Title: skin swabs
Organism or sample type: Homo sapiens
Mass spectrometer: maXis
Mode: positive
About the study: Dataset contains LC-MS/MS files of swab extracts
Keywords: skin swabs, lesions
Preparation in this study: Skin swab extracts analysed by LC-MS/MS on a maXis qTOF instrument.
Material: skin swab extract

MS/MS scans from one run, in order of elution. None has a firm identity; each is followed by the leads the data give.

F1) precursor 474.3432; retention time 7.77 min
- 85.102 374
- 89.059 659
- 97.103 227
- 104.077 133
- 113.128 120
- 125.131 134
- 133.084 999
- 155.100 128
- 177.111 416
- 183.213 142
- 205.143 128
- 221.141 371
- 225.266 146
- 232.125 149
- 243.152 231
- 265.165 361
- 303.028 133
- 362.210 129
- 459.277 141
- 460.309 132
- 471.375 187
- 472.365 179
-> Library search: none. Candidate ion formulas, none certain: C25H48NO7+, score 0.21. By mass alone: 125.131 C9H17+, 97.103 C7H13+, 89.059 C4H9O2+, 85.102 C6H13+. Possible markers: 89.059 (polyethylene glycol unit).

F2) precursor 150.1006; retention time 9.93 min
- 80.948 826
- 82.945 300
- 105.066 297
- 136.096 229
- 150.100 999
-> Tentative composition C8H12N3+. A better scan would help confirm this.

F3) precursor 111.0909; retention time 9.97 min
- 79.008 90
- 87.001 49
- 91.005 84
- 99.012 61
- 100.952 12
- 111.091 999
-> Tentative composition C6H11N2+.
